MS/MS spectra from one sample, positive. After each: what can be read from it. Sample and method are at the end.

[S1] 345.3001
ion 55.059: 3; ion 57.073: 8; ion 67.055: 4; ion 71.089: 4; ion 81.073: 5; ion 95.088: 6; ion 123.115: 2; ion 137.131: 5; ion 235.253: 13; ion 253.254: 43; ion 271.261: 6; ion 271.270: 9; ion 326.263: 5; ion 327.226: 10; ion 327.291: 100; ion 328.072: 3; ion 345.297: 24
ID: Tentatively the lipid MG 17:0 (C20H40O4, [M+H]+). A better scan would help confirm this. tR 196 s.

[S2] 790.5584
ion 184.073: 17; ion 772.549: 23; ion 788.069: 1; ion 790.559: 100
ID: Peaks explained: 772.549 C42H79NO9P+, 184.073 C5H15NO4P+. C42H81NO10P+; most likely C42H80NO10P as [M+H]+. No structure assigned. Likely class: Glycerophospholipids. tR 210 s.

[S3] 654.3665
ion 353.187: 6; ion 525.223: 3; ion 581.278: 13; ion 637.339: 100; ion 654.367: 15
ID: Formula candidates: C28H57NNaO14+ 0.17. tR 204 s.

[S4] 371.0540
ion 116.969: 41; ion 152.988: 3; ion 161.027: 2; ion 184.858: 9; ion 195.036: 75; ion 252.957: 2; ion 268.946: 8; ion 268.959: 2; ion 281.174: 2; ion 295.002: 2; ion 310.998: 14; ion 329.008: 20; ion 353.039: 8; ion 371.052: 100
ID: Reads as metal adduct ion. tR 201 s.

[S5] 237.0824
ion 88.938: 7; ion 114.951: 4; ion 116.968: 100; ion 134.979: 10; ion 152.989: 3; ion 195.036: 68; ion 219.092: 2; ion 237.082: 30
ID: Likely calcium adduct ion: CaC8H21O3S+. tR 200 s.

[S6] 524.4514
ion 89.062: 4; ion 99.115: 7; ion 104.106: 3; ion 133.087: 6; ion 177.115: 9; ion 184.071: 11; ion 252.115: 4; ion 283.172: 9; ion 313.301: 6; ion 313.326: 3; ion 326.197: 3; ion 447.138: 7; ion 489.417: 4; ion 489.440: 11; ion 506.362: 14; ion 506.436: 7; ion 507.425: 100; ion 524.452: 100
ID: Tentatively CCCCCCCCCCCCCCCCOCCOCCOCCOCCOCCOCCO or a related isomer (C28H58O7, [M+NH4]+). A better scan would help confirm this. tR 211 s.
Ranked candidates for C28H58O7 [M+NH4]+: CCCCCCCCCCCCCCCCOCCOCCOCCOCCOCCOCCO (64%); other (36%)

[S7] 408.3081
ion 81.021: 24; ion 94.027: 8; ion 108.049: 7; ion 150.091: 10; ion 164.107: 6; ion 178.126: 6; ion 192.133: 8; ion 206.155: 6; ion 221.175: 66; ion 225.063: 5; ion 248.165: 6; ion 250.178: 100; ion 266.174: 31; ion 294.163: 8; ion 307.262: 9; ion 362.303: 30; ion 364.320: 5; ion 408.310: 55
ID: Tentative composition C24H42NO4+. A better scan would help confirm this. tR 196 s.

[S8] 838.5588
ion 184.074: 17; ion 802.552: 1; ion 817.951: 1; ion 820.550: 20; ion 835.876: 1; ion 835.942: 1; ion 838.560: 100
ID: Fragment formulas: 820.550 C46H79NO9P+, 184.074 C5H15NO4P+. Tentative composition C46H81NO10P+. tR 215 s.

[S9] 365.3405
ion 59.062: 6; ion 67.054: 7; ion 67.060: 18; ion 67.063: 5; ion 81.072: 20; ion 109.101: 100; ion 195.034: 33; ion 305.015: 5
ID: Tentative composition C24H45O2+. Another ion of the same compound would help confirm this. tR 218 s.

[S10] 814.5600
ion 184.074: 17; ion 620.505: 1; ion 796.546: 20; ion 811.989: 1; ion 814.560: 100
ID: Fragments: 796.546 C44H79NO9P+, 184.074 C5H15NO4P+. Likely the lipid PC 36:4;O2 (C44H80NO10P, [M+H]+). tR 228 s.

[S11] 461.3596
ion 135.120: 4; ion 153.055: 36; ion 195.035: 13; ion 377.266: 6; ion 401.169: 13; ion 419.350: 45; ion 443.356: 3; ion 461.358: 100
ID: Mass differences fit C2H2O to 419.350. Fragments with one fitting formula: 153.055 C8H9O3+. tR 233 s.

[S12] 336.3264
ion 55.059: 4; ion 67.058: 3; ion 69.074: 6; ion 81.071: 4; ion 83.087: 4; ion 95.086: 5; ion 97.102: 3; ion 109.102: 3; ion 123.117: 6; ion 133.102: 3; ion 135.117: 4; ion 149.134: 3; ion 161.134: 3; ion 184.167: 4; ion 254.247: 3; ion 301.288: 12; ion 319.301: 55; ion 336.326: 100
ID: Peaks explained: 319.301 C22H39O+, 301.288 C22H37+, 123.117 C9H15+. Tentative composition C22H42NO+. tR 228 s.

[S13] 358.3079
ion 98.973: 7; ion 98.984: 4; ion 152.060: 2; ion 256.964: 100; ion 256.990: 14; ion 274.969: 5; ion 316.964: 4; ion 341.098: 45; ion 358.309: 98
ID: Tentative composition C22H41NNaO+. Another ion of the same compound would help confirm this. Some main peaks are unassigned, so the spectrum may be mixed. tR 231 s.

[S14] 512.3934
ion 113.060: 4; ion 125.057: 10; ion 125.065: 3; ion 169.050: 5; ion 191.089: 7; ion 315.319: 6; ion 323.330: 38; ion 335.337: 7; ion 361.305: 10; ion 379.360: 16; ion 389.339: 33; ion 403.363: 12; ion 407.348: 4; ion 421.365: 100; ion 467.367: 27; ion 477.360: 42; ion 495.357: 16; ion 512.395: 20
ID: Composition C29H54NO6+; not identified further. A better scan would help confirm this. tR 232 s.

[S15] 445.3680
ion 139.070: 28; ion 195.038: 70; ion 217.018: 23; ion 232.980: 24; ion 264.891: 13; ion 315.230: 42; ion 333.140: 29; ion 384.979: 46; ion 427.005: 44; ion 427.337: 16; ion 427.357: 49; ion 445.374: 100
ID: Composition C29H49O3+; not identified further. A better scan would help confirm this. tR 203 s.

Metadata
Organism or sample type: Homo sapiens
Material: plasma
Method: QTOF positive mode
Study: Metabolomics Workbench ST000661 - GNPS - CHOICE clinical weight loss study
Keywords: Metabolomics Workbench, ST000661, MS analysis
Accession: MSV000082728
